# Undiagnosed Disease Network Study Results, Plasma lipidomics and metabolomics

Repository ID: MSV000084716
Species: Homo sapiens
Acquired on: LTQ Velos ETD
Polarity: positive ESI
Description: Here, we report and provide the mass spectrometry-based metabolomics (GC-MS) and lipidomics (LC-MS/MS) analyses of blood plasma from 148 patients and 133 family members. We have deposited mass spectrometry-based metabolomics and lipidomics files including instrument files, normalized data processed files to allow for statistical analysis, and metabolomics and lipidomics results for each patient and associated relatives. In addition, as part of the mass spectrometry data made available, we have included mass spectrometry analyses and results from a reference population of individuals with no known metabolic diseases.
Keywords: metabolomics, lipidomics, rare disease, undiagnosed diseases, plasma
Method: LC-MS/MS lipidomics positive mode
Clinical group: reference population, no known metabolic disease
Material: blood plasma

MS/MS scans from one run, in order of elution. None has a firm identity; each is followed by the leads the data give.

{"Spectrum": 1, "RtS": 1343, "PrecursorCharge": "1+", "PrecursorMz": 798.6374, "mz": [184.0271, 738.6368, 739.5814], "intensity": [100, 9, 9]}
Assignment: Tentative composition C46H89NO7P+. This scan alone may not settle the call.

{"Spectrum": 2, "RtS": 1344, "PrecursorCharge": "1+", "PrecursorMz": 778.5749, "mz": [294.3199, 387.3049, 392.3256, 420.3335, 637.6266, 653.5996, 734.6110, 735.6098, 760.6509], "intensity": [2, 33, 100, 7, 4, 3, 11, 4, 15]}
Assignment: Tentative composition C45H81NO7P+. This scan alone may not settle the call.

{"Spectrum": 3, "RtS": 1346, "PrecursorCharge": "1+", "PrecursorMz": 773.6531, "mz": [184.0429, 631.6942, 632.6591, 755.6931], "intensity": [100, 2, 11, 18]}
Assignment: Tentatively the lipid PE-Cer 42:1;O2 (C44H89N2O6P, [M+H]+). This scan alone may not settle the call.

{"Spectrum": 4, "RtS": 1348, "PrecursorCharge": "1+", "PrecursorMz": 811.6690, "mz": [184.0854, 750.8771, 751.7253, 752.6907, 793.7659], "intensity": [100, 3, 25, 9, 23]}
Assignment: Probably SM 42:3;O2, C47H91N2O6P, as [M+H]+. This scan alone may not settle the call.

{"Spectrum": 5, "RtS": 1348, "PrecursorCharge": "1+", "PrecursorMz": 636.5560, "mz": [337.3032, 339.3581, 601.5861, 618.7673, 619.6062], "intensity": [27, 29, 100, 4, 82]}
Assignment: Reads as inorganic or metal-containing ion.

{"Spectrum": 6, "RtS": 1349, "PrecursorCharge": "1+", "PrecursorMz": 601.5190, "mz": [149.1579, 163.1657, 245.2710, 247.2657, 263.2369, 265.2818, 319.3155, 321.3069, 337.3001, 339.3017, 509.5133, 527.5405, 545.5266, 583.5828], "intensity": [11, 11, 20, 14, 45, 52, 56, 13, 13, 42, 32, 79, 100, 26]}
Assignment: Tentative composition C39H69O4+. Much of the strong signal is not assigned to this ion.

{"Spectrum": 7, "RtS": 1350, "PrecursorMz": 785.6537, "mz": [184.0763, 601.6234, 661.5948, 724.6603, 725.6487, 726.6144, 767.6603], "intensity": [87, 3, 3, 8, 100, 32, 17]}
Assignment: Tentative composition C45H90N2O6P+. This scan alone may not settle the call.
Peaks: 726.6144: C43H85NO5P+; 184.0763: C12H10NO+

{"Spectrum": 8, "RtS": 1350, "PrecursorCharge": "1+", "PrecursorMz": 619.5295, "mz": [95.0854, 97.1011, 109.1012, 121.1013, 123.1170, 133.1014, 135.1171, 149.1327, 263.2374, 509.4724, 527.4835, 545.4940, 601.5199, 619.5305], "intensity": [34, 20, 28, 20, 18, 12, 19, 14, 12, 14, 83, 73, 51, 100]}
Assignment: Ion C39H71O5+, likely [M+H]+ of C39H70O5; structure open.
Peaks: 619.5305: C39H71O5+ (precursor); 601.5199: C39H69O4+; 545.4940: C36H65O3+; 527.4835: C36H63O2+; 509.4724: C36H61O+; 263.2374: C18H31O+; 149.1327: C11H17+; 135.1171: C10H15+; 133.1014: C10H13+; 123.1170: C9H15+; 121.1013: C9H13+; 109.1012: C8H13+; 97.1011: C7H13+; 95.0854: C7H11+

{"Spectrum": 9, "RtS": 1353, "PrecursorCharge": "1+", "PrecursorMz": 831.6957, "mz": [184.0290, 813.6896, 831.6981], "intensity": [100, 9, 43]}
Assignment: Ion C47H96N2O7P+, likely [M+H]+ of C47H95N2O7P; structure open. This scan alone may not settle the call.
Peaks: 831.6981: C47H96N2O7P+ (precursor); 184.0290: C8H9O3P+•

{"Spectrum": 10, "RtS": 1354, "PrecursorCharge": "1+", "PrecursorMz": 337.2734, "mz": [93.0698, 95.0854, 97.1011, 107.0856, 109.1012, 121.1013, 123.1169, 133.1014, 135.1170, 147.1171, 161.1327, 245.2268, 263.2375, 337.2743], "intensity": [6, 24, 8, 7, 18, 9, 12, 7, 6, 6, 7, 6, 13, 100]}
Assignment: Tentatively the lipid MG 18:2 (C21H38O4, [M+H-H2O]+).
Peaks: 337.2743: C21H37O3+ (precursor); 263.2375: C18H31O+; 245.2268: C18H29+; 161.1327: C12H17+; 147.1171: C11H15+; 135.1170: C10H15+; 133.1014: C10H13+; 123.1169: C9H15+; 121.1013: C9H13+; 109.1012: C8H13+; 107.0856: C8H11+; 97.1011: C7H13+; 95.0854: C7H11+; 93.0698: C7H9+

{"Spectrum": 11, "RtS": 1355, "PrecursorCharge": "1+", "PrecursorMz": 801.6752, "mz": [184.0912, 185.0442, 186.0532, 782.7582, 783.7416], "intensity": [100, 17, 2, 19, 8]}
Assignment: Tentative composition C46H92N2O6P+. What was isolated is the M+2 isotope of that ion.

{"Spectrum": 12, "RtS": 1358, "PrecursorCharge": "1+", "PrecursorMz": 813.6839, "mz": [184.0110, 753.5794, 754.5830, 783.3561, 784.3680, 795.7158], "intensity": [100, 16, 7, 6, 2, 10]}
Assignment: Tentative composition C47H94N2O6P+. This scan alone may not settle the call.

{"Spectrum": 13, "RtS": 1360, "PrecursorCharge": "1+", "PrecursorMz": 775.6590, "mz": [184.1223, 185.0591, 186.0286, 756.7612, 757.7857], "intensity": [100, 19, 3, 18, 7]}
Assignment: Tentative composition C44H90N2O6P+. What was isolated is the M+2 isotope of that ion.

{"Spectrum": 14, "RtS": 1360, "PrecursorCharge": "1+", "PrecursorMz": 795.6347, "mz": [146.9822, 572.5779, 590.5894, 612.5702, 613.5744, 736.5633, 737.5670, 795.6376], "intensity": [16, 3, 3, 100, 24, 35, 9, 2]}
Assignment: Ion C44H89N2NaO6P+, likely [M+Na]+ of C44H89N2O6P; structure open. Likely class: Sphingolipids.
Peaks: 795.6376: C44H89N2NaO6P+ (precursor); 736.5633: C41H80NNaO6P+; 146.9822: C2H5NaO4P+

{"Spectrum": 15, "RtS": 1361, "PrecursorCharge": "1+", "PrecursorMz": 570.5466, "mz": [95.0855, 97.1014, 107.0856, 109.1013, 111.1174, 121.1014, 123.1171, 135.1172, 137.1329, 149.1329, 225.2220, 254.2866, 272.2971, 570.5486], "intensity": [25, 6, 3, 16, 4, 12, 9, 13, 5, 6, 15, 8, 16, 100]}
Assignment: Tentative composition C35H72NO4+. This scan alone may not settle the call.
Peaks: 570.5486: C35H72NO4+ (precursor); 225.2220: C15H29O+; 149.1329: C11H17+; 137.1329: C10H17+; 135.1172: C10H15+; 123.1171: C9H15+; 121.1014: C9H13+; 111.1174: C8H15+; 109.1013: C8H13+; 107.0856: C8H11+; 97.1014: C7H13+; 95.0855: C7H11+

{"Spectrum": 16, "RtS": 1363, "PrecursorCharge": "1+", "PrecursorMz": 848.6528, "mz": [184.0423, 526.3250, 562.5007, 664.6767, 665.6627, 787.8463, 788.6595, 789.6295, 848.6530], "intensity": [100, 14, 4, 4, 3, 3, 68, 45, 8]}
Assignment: Tentative composition C50H91NO7P+. This scan alone may not settle the call.

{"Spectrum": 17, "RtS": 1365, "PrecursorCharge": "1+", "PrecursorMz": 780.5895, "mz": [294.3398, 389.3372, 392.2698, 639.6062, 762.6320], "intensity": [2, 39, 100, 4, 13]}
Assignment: Ion formula C45H83NO7P+; adduct and structure open. Likely class: Glycerophospholipids. This scan alone may not settle the call.
Peaks: 639.6062: C44H79O2+

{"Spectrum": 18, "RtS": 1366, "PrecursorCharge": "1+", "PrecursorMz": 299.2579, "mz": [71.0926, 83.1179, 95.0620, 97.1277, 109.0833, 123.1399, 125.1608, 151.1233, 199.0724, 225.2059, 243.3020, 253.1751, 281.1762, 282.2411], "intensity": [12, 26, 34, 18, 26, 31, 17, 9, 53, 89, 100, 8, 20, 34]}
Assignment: Tentative composition C18H35O3+. This scan alone may not settle the call. Much of the strong signal is not assigned to this ion.

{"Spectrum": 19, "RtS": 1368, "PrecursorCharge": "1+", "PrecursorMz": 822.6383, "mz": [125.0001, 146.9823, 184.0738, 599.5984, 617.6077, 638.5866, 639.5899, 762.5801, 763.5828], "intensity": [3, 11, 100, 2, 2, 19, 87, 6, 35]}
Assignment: Tentatively the lipid PC O-40:5 (C48H88NO7P, [M+H]+).

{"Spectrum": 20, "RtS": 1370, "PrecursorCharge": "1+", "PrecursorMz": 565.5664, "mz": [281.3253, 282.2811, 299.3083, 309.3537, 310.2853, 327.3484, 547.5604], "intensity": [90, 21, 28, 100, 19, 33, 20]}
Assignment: Ion formula C36H73N2O2+; adduct and structure open. This scan alone may not settle the call.

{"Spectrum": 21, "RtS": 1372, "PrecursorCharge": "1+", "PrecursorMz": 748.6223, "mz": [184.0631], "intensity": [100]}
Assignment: Tentative composition C42H87NO7P+. This scan alone may not settle the call.

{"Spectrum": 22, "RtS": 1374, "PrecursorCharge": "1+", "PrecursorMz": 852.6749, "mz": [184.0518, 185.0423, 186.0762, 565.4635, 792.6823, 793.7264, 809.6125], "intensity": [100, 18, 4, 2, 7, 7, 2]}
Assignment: Tentatively the lipid PC O-42:5 (C50H92NO7P, [M+H]+). What was isolated is the M+2 isotope of that ion.

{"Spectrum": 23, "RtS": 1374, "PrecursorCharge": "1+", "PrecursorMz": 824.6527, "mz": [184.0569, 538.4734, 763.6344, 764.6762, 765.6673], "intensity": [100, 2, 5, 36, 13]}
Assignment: Tentative composition C48H91NO7P+. This scan alone may not settle the call.

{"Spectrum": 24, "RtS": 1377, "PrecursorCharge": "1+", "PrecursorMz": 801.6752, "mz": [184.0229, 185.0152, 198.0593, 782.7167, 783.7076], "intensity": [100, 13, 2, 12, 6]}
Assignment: Tentative composition C46H92N2O6P+. What was isolated is the M+2 isotope of that ion.

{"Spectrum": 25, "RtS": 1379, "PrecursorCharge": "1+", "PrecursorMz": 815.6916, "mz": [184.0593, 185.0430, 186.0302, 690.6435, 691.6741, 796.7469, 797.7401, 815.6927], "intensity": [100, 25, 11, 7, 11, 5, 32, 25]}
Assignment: Tentative composition C47H94N2O6P+. What was isolated is the M+2 isotope of that ion.

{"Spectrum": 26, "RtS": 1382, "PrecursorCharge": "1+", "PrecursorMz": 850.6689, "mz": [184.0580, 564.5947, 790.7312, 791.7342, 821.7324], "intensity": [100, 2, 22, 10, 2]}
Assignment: Tentative composition C50H93NO7P+. This scan alone may not settle the call.

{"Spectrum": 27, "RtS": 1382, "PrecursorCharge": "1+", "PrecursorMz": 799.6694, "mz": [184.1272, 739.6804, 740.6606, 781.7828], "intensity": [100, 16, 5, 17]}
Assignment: Tentative composition C46H92N2O6P+. This scan alone may not settle the call. Much of the strong signal is not assigned to this ion.

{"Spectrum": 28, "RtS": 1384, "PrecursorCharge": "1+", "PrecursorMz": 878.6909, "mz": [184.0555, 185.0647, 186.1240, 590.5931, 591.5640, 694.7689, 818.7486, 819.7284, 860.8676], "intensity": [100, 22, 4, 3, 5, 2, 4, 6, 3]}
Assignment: Tentative composition C52H95NO7P+. What was isolated is the M+2 isotope of that ion.

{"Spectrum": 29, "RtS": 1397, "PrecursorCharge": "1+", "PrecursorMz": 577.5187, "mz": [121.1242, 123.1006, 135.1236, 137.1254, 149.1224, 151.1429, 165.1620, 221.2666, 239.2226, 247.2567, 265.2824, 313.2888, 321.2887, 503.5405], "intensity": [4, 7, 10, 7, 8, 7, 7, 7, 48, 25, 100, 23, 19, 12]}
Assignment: Tentative composition C37H69O4+. This scan alone may not settle the call.
